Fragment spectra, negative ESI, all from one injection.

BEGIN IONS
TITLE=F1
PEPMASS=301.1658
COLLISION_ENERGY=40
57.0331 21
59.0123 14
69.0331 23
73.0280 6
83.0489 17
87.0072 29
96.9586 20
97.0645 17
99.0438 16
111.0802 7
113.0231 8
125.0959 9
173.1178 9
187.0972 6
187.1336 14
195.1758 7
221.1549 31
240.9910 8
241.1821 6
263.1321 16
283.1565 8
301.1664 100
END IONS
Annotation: Best ion formula, uncertain: C15H25O6-. It comes off at 41 s.

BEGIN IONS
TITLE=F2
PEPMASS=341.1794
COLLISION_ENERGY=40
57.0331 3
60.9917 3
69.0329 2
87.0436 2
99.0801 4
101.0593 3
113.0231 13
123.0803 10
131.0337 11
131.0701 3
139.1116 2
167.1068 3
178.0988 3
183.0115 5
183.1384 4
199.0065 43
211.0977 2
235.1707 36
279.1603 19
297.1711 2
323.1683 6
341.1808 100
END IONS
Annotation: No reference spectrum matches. Candidate ion formulas, none certain: C18H29O4S-, score 0.47. The spectrum may be mixed. It comes off at 41 s.

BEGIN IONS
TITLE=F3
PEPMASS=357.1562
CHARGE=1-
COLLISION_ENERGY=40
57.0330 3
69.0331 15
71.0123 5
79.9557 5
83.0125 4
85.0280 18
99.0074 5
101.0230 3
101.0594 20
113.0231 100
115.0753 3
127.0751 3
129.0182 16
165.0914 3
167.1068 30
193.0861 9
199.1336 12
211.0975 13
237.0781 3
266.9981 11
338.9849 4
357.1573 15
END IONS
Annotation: Best ion formula, uncertain: C17H25O8-. It comes off at 42 s.

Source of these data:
Organism or sample type: Mus musculus
Acquired on: Thermo Q Exactive Plus Orbitrap
This injection: material: heart; method: negative ion mode, reversed phase C18; genotype: Fgf21 floxed control (wild type); treatment: sham surgery (control); time: 8 weeks post-surgery; surgery: Sham
Study: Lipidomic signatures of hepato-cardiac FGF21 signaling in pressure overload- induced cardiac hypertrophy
